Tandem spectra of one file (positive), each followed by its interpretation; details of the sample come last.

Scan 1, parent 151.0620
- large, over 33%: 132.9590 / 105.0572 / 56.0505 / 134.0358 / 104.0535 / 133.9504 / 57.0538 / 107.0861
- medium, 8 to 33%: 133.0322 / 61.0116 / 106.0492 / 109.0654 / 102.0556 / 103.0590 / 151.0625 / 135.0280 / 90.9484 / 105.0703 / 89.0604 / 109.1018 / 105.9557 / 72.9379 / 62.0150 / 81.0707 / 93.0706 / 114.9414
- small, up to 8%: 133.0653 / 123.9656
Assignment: Composition C5H12NO2S+; not identified further. The selected precursor is its M+1 isotope peak. Retention time: 71 s.

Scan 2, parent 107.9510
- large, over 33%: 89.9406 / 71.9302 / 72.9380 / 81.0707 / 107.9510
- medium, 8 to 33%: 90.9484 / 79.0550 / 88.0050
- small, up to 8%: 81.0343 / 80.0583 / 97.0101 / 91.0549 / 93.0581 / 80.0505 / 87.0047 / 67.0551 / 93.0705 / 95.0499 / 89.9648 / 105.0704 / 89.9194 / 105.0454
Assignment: Probably not a sample metabolite as such: iron adduct ion, FeH4O3+. (p = 0.97). Retention time: 69 s.

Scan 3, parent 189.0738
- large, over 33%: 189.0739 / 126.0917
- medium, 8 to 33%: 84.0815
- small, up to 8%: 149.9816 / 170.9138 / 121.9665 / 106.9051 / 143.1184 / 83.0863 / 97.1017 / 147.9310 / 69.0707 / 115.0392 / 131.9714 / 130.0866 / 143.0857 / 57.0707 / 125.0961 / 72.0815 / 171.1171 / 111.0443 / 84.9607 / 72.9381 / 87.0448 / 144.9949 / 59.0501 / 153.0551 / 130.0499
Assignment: By mass alone: 143.0857 C11H11+, 115.0392 C5H7O3+, 84.0815 C5H10N+, 57.0707 C4H9+. Possible markers: 84.0815 (lysine or pipecolate immonium). Retention time: 68 s.

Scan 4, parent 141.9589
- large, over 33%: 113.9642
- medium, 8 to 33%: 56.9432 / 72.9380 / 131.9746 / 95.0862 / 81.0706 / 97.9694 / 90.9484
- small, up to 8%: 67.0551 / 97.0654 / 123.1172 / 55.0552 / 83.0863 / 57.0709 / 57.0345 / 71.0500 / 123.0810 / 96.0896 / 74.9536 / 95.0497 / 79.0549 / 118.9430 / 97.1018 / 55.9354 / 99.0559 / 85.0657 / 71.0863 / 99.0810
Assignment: Probably not a sample metabolite as such: iron adduct ion, FeC3H4NO2+. (p = 0.97). Retention time: 68 s.

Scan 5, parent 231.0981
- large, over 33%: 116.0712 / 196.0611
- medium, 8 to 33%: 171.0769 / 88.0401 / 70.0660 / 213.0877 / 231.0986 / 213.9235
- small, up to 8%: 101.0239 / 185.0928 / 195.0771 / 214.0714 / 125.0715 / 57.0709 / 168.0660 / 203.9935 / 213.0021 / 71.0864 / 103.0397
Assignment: Likely Aspartyl-proline, NC(CC(=O)O)C(=O)N1CCCC1C(=O)O or a close isomer (C9H14N2O5, [M+H]+). Likely class: Carboxylic acids and derivatives. (p = 0.71). Retention time: 68 s.
Chance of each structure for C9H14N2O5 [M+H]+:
- Aspartyl-proline, NC(CC(=O)O)C(=O)N1CCCC1C(=O)O 71%
- other 29%
Fragment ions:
- 231.0986 C9H15N2O5+ (precursor)
- 214.0714 C9H12NO5+ loss of NH3
- 213.0877 C9H13N2O4+ loss of H2O
- 196.0611 C9H10NO4+ loss of H2O + NH3
- 195.0771 C9H11N2O3+ loss of 2 H2O
- 185.0928 C8H13N2O3+ loss of CH2O2
- 171.0769 C7H11N2O3+ loss of C2H4O2
- 125.0715 C6H9N2O+
- 116.0712 C5H10NO2+
- 101.0239 C4H5O3+
- 88.0401 C3H6NO2+
- 70.0660 C4H8N+
- 57.0709 C4H9+

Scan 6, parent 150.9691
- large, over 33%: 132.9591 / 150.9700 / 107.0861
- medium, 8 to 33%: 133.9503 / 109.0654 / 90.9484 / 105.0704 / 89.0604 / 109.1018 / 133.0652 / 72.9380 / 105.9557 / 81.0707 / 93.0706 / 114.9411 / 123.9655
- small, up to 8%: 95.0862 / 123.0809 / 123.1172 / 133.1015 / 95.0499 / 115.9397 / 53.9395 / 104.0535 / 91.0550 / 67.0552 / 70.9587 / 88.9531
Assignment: Losses from the precursor: H2O to 132.9591, C2H4O2 to 90.9484. Retention time: 68 s.

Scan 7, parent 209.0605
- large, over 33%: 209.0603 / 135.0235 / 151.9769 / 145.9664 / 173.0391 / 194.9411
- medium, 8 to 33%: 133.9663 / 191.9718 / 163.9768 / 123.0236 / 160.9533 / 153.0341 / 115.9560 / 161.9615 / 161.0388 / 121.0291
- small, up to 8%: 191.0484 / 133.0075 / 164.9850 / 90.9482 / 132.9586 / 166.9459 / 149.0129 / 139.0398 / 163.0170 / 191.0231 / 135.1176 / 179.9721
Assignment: Losses from the precursor: 2 H2O to 173.0391. Retention time: 71 s.

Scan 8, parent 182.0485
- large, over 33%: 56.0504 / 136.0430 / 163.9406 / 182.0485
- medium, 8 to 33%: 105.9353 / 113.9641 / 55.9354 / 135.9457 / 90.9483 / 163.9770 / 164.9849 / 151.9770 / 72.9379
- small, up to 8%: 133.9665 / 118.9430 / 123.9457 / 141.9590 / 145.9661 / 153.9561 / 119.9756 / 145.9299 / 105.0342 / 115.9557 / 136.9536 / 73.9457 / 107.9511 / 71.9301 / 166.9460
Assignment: Tentatively methionine sulfone, CS(=O)(=O)CCC(N)C(=O)O or a related isomer (C5H11NO4S, [M+H]+). (p = 0.69). Retention time: 72 s.
Chance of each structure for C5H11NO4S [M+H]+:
- methionine sulfone, CS(=O)(=O)CCC(N)C(=O)O 33%
- other 67%
Fragment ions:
- 182.0485 C5H12NO4S+ (precursor)
- 136.0430 C4H10NO2S+ loss of CH2O2
- 119.9756 C2H2NO3S+ loss of C3H10O
- 56.0504 C3H6N+

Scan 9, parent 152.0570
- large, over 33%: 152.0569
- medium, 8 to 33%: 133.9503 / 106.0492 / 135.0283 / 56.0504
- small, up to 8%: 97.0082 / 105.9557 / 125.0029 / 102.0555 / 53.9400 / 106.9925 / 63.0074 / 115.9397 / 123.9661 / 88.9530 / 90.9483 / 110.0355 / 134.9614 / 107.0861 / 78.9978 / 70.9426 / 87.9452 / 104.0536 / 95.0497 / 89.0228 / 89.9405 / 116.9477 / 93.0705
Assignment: Best ion formula, uncertain: C5H6N5O+. This spectrum alone may not be enough to confirm it. Retention time: 71 s.

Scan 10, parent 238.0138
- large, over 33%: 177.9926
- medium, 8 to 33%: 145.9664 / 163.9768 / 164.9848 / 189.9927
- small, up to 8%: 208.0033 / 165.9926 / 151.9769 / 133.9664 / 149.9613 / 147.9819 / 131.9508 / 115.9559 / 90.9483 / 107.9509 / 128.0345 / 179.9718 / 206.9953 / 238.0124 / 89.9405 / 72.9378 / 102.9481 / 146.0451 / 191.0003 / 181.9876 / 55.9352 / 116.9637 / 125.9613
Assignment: Reads as inorganic or metal-containing ion. (p = 0.80). Retention time: 68 s.

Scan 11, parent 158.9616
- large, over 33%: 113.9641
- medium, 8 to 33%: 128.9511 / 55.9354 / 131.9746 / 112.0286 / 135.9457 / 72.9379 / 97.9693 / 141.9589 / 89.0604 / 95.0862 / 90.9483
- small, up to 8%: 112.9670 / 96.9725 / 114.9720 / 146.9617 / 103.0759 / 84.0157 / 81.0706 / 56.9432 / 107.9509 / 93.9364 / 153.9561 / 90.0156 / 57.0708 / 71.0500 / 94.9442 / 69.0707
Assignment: Reads as inorganic or metal-containing ion. (p = 0.80). Retention time: 72 s.

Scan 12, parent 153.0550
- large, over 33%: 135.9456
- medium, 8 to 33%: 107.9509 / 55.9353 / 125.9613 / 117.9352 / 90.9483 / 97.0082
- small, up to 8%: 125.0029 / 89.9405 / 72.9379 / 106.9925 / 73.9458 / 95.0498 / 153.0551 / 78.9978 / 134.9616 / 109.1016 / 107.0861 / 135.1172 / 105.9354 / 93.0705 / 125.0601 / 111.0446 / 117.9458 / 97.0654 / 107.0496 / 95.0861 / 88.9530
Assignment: Composition C8H9O3+; not identified further. Another ion of the same compound would help confirm this. Much of the strong signal is not assigned to this ion. Retention time: 70 s.

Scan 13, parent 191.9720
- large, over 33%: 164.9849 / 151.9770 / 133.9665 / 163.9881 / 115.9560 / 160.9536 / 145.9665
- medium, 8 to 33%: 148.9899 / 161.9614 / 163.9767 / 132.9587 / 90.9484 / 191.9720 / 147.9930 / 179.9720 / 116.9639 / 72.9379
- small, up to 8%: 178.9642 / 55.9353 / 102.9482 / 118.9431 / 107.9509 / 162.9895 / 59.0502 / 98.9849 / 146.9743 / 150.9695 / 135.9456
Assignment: Reads as inorganic or metal-containing ion. (p = 0.80). Retention time: 69 s.

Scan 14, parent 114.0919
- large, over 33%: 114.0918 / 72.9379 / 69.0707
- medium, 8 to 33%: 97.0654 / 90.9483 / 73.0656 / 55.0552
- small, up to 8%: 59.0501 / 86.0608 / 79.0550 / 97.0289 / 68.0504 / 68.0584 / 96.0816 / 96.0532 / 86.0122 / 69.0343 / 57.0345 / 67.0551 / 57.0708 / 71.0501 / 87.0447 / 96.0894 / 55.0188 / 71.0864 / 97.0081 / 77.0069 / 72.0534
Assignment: Composition C6H12NO+; not identified further. (p = 1.00). Retention time: 68 s.
Fragment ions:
- 114.0918 C6H12NO+ (precursor)
- 97.0654 C6H9O+ loss of NH3
- 96.0816 C6H10N+ loss of H2O
- 86.0608 C4H8NO+ loss of C2H4
- 79.0550 C6H7+ loss of H2O + NH3
- 73.0656 C4H9O+ loss of C2H3N
- 69.0707 C5H9+ loss of CH3NO
- 69.0343 C4H5O+ loss of C2H7N
- 68.0504 C4H6N+ loss of C2H6O
- 59.0501 C3H7O+ loss of C3H5N
- 57.0345 C3H5O+ loss of C3H7N
- 55.0552 C4H7+ loss of C2H5NO

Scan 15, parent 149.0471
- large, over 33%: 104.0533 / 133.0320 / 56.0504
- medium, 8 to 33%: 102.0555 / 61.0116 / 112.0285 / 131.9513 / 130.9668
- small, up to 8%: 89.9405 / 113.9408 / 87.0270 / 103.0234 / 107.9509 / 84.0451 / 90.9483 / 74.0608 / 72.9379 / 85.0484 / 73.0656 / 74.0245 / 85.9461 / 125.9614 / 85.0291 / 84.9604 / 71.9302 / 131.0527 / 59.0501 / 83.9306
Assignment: By mass alone: 56.0504 C3H6N+. Retention time: 71 s.

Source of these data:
Organism: Mus musculus
Instrument: Q-Exactive
Study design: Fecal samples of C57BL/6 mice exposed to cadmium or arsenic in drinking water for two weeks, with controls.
Sample: medium: drinking water; strain: C57BL/6; time: 2 weeks exposure; method: nanoLC Q-Exactive positive DDA; material: feces
Dataset: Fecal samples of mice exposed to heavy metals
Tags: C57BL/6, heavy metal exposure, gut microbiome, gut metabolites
